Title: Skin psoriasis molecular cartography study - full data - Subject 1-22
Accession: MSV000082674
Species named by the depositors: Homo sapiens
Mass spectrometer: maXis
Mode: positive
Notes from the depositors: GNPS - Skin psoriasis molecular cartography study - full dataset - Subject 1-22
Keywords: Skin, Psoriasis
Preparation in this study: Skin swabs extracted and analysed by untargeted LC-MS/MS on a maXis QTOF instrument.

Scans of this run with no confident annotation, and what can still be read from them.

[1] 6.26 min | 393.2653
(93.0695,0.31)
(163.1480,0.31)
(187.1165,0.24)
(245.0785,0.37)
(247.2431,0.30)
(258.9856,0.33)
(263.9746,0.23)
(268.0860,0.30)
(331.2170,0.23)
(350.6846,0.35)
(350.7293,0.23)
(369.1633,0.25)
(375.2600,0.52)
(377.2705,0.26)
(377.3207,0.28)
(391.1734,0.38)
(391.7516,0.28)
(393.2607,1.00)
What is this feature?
Fragments with one fitting formula: 163.1480 C12H19+, 93.0695 C7H9+.

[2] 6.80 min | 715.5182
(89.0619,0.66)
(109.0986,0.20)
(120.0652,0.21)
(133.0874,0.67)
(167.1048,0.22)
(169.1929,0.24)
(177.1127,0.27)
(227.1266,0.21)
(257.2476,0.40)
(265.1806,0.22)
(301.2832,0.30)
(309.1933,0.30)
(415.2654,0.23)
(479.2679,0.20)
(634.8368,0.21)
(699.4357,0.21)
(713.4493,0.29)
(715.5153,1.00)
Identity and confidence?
Likely formula C36H74O13 ([M+H]+, ion C36H75O13+). Much of the strong signal is not assigned to this ion.

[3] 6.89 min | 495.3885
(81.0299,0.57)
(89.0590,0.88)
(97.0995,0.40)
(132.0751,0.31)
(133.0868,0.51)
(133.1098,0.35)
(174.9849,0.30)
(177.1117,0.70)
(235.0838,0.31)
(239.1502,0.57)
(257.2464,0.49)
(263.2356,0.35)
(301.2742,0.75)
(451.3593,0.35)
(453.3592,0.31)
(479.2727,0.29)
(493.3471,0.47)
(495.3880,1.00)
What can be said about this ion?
Tentative composition C26H55O8+. Much of the strong signal is not assigned to this ion.

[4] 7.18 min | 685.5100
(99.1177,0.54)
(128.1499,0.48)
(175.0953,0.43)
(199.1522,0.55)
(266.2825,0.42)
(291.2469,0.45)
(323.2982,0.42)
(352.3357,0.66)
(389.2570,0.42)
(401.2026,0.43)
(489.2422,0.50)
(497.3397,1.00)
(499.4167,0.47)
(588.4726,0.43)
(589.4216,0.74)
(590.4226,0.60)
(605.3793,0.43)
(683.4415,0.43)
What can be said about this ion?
Tentative composition C35H73O12+. This ion alone may not settle the call. Much of the strong signal is not assigned to this ion.

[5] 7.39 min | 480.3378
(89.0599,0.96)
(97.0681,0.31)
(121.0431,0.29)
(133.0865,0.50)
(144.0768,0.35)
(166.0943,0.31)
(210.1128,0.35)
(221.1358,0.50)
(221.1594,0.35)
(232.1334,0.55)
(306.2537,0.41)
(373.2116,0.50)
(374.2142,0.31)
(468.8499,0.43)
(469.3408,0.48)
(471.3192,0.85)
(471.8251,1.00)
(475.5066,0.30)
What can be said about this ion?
Fragments with one fitting formula: 133.0865 C6H13O3+, 89.0599 C4H9O2+.

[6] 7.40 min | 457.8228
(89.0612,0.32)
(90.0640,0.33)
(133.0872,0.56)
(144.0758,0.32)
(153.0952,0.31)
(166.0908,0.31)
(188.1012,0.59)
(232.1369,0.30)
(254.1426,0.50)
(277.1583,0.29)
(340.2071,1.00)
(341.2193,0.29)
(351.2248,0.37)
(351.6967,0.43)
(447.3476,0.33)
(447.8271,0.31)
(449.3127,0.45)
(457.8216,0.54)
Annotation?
Fragments with one fitting formula: 144.0758 C5H10N3O2+.

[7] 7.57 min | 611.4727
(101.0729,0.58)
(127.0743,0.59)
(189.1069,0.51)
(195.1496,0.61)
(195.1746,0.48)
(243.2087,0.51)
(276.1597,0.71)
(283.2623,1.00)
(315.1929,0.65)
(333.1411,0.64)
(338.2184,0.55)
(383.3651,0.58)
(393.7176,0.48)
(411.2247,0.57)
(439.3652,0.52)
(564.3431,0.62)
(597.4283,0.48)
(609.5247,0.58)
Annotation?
Tentative composition C32H67O10+. This scan alone may not settle the call. Much of the strong signal is not assigned to this ion.

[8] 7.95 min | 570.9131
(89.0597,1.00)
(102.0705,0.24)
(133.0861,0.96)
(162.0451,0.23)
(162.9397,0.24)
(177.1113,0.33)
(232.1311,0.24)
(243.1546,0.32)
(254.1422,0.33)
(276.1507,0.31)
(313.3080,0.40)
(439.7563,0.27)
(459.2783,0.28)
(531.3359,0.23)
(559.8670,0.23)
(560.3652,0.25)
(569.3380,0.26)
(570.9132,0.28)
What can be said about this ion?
Fragments with one fitting formula: 89.0597 C4H9O2+.

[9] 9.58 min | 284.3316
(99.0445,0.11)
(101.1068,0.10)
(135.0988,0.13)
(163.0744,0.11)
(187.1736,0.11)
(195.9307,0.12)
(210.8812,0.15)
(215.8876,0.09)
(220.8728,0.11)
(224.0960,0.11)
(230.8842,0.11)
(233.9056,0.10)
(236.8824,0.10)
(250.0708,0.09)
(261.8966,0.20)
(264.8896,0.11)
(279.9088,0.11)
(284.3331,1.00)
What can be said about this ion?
Unassigned.

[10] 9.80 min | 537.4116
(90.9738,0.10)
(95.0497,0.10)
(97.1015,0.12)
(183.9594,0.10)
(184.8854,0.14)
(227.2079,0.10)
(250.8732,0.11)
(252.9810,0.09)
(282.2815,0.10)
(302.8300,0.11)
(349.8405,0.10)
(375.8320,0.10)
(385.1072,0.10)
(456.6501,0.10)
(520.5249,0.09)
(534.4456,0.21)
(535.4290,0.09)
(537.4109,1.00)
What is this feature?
Fragments with one fitting formula: 97.1015 C7H13+, 95.0497 C6H7O+.

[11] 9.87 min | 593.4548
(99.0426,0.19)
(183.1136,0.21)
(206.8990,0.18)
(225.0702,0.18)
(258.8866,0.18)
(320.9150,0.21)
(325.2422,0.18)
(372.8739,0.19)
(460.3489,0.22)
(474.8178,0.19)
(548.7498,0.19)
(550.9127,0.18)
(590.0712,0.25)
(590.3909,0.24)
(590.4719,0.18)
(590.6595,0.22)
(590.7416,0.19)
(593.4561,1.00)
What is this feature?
Tentative composition C37H62NaO4+. This ion alone may not settle the call. Much of the strong signal is not assigned to this ion.
